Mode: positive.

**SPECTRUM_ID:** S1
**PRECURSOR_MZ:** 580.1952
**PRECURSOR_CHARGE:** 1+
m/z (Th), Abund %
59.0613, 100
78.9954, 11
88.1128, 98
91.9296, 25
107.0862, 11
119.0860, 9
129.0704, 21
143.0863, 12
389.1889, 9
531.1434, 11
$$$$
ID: Fragments with one fitting formula: 143.0863 C11H11+, 129.0704 C10H9+, 119.0860 C9H11+, 107.0862 C8H11+, 88.1128 C5H14N+, 59.0613 C2H7N2+. tR 2.8 min.

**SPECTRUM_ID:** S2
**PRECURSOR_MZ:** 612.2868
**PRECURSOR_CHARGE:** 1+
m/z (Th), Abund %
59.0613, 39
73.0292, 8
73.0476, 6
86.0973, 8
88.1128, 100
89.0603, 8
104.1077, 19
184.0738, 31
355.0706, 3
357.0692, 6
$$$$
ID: Fragments with one fitting formula: 104.1077 C5H14NO+, 89.0603 C4H9O2+, 88.1128 C5H14N+, 86.0973 C5H12N+, 73.0292 C3H5O2+, 59.0613 C2H7N2+. tR 2.8 min.

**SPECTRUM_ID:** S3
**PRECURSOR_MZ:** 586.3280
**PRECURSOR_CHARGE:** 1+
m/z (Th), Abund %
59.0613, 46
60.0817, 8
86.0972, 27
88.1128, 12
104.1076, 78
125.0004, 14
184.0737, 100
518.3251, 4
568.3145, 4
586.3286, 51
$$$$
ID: Fragments with one fitting formula: 104.1076 C5H14NO+, 88.1128 C5H14N+, 86.0972 C5H12N+, 60.0817 C3H10N+, 59.0613 C2H7N2+. tR 2.8 min.

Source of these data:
Source: Homo sapiens
MS platform: Q-Exactive
Preparation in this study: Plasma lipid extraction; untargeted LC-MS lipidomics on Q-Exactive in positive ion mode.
Clinical group: early-stage lung cancer
Material: plasma
Method: positive mode LC-MS, Q-Exactive
Dataset: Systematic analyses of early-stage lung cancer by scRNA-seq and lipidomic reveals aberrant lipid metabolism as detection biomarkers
